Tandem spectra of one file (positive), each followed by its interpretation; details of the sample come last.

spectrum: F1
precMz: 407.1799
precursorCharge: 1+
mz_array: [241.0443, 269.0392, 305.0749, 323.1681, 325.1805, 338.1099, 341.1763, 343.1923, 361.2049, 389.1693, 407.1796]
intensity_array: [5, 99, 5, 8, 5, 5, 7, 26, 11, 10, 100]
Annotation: No confident formula. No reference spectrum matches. Elutes at 434 s.

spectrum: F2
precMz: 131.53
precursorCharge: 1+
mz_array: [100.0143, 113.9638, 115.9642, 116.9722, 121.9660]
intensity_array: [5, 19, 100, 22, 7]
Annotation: Likely inorganic or metal-containing ion. Estimated probability 0.80. Elutes at 435 s.

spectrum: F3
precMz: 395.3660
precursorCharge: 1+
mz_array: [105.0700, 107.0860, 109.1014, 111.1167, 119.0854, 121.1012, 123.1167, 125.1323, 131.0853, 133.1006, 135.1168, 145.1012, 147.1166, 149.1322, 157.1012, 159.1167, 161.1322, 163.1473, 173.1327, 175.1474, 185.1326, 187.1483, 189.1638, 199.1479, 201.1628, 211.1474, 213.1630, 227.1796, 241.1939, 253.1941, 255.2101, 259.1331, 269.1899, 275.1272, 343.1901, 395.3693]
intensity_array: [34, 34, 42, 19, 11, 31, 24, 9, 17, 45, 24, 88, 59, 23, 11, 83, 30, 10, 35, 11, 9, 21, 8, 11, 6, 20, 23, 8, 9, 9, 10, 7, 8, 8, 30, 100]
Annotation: By mass alone: 173.1327 C13H17+, 163.1473 C12H19+, 161.1322 C12H17+, 159.1167 C12H15+, 157.1012 C12H13+, 149.1322 C11H17+, 147.1166 C11H15+, 145.1012 C11H13+, 135.1168 C10H15+, 133.1006 C10H13+, 131.0853 C10H11+, 125.1323 C9H17+, 123.1167 C9H15+, 121.1012 C9H13+, 119.0854 C9H11+, 111.1167 C8H15+, 109.1014 C8H13+, 107.0860 C8H11+, 105.0700 C8H9+. No confident formula. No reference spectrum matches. Elutes at 440 s.

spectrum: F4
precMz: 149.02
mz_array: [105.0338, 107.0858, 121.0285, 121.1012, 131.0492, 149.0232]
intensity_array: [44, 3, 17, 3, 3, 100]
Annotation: No confident formula. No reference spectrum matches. Elutes at 441 s.

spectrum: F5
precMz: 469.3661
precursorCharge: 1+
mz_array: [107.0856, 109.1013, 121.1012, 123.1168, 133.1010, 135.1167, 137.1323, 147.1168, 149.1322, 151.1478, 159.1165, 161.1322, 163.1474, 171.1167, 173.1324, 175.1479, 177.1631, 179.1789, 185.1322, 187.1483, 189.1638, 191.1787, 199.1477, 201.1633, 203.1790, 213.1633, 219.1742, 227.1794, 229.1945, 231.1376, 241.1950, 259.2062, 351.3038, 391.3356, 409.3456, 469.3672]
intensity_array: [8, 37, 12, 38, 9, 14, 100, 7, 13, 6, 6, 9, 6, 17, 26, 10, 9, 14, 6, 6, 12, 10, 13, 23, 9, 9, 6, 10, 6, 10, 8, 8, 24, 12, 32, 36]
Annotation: By mass alone: 173.1324 C13H17+, 171.1167 C13H15+, 163.1474 C12H19+, 161.1322 C12H17+, 159.1165 C12H15+, 151.1478 C11H19+, 149.1322 C11H17+, 147.1168 C11H15+, 137.1323 C10H17+, 135.1167 C10H15+, 133.1010 C10H13+, 123.1168 C9H15+, 121.1012 C9H13+, 109.1013 C8H13+, 107.0856 C8H11+. No confident formula. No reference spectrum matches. Elutes at 442 s.

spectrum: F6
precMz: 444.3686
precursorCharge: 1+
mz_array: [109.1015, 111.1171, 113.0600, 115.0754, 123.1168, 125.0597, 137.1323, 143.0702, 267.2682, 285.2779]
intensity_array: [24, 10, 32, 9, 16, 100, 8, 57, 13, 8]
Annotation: By mass alone: 143.0702 C7H11O3+, 137.1323 C10H17+, 125.0597 C7H9O2+, 123.1168 C9H15+, 115.0754 C6H11O2+, 113.0600 C6H9O2+, 111.1171 C8H15+, 109.1015 C8H13+. No confident formula. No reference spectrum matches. Elutes at 444 s.

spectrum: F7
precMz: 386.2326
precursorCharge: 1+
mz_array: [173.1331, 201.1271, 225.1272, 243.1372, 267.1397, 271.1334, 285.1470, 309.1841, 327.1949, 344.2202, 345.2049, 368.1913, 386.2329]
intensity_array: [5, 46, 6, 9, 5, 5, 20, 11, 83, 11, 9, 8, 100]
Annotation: By mass alone: 173.1331 C13H17+. No confident formula. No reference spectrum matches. Elutes at 446 s.

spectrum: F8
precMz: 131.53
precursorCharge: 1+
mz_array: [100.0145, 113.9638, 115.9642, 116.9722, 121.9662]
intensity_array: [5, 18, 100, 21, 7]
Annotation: Likely inorganic or metal-containing ion. Estimated probability 0.80. Elutes at 450 s.

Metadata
Organisms in the study include: Homo sapiens, Felis catus
Instrument: qExactive
Run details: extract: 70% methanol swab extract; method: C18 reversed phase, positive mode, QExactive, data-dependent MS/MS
Title: Fermentation Festival Samples GNPS
